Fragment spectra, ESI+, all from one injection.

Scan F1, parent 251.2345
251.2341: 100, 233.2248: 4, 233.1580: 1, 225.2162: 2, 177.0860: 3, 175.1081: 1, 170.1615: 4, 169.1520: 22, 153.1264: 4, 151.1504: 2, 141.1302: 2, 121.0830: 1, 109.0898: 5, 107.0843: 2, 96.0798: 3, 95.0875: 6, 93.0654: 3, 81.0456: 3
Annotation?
The ion is C17H31O+. This scan alone may not settle the call. It comes off at 382 s.

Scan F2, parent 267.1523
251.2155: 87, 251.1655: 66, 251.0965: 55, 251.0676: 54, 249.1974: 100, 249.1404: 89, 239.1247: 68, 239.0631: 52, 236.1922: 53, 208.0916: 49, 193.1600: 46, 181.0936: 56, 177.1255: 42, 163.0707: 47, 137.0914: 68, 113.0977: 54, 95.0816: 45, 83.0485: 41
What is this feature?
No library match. No confident formula. Neutral losses: H2O to 249.1404. By mass alone: 113.0977 C7H13O+. It comes off at 295 s.

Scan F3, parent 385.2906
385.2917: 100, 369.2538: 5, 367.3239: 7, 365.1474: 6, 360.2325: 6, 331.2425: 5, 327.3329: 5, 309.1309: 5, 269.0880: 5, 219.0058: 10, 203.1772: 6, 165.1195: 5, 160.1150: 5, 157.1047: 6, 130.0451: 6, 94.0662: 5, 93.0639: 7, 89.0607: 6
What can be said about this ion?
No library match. No confident formula. By mass alone: 94.0662 C6H8N+, 89.0607 C4H9O2+. Often a marker: 89.0607 (polyethylene glycol unit); isomers are possible. It comes off at 381 s.

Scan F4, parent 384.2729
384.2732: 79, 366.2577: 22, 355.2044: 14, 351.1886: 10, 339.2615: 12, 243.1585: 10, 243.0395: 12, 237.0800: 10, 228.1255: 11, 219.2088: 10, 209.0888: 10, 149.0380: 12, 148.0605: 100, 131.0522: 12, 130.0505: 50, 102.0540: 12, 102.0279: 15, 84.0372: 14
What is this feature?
A weak lead: FA 16:1 amide of glutamic acid, C21H37NO5, [M+H]+. Confidence 0.65. It comes off at 363 s.
Fragment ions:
- 102.0540 C4H8NO2+
- 130.0505 C5H8NO3+
- 148.0605 C5H10NO4+
- 219.2088 C16H27+
- 228.1255 C11H18NO4+
- 243.1585 C13H23O4+
- 384.2732 precursor

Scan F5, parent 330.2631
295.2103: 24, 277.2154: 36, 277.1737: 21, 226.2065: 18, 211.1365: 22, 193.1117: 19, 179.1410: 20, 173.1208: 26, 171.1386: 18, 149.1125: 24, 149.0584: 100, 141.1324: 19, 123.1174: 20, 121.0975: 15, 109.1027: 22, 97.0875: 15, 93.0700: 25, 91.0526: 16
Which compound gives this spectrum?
Tentative composition C18H36NO4+. It comes off at 320 s.

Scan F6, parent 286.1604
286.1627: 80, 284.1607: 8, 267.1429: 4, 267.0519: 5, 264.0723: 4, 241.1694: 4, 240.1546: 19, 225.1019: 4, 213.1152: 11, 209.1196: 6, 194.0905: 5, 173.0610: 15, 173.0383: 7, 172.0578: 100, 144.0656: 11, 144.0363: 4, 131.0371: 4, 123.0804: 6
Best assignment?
The ion is C14H24NO5+. This scan alone may not settle the call. It comes off at 145 s.

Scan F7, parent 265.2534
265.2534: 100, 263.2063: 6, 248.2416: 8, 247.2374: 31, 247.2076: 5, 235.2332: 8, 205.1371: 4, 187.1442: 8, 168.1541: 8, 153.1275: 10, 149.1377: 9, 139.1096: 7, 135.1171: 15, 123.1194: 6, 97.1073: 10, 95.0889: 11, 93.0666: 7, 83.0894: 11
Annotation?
Tentative composition C18H33O+. It comes off at 388 s.

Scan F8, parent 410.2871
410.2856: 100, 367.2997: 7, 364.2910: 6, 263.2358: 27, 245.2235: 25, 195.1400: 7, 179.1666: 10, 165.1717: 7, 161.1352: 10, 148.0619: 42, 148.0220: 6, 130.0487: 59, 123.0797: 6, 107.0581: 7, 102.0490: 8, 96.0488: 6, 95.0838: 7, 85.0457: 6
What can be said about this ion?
Ion C23H40NO5+, likely [M+H]+ of C23H39NO5; structure open. Class: Carboxylic acids and derivatives. Confidence 0.72. It comes off at 323 s.
Fragment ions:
- 95.0838 C7H11+
- 123.0797 C8H11O+
- 130.0487 C5H8NO3+
- 148.0619 C5H10NO4+
- 195.1400 C12H19O2+
- 245.2235 C18H29+
- 263.2358 C18H31O+
- 410.2856 precursor

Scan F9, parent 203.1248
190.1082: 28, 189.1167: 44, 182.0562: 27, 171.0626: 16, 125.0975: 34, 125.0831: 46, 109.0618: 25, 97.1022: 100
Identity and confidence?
The ion is C10H19O4+. This scan alone may not settle the call. It comes off at 232 s.

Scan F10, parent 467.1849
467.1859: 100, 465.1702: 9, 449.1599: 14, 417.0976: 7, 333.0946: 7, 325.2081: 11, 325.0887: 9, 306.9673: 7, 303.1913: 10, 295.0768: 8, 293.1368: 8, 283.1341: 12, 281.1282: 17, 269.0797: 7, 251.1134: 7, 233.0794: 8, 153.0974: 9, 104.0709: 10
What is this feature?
Tentative composition C21H32NaO10+. This ion alone may not settle the call. It comes off at 150 s.

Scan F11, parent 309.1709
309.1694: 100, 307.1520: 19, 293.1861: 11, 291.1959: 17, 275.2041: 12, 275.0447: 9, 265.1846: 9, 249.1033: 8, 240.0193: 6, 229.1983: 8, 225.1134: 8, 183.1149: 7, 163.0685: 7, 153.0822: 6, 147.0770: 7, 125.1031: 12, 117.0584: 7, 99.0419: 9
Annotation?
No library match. No confident formula. It comes off at 213 s.

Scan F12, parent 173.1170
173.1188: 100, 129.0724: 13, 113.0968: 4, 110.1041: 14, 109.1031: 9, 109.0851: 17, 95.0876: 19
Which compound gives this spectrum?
The ion is C9H17O3+. This scan alone may not settle the call. It comes off at 321 s.

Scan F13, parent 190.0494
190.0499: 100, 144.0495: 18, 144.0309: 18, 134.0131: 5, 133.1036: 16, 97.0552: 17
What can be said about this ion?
Tentative composition C10H8NO3+. It comes off at 111 s.

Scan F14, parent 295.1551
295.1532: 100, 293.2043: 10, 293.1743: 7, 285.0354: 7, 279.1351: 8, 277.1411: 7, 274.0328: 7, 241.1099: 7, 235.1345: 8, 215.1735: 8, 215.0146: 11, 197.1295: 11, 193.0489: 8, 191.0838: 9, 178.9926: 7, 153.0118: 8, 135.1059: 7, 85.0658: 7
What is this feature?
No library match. No confident formula. Neutral losses: C2H4O2 to 235.1345. It comes off at 208 s.

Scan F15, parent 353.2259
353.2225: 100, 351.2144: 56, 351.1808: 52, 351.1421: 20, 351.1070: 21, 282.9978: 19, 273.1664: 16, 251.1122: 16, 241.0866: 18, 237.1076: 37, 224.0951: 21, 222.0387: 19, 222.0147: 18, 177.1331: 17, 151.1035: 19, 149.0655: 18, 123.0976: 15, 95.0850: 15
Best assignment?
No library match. No confident formula. It comes off at 307 s.

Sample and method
Source given for the study: environmental samples
Mass spectrometer: maXis
Material: soil swab near human cadaver
Treatment: cadaver decomposition
Method: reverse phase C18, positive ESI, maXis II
Setting: temperate forest facility
Study: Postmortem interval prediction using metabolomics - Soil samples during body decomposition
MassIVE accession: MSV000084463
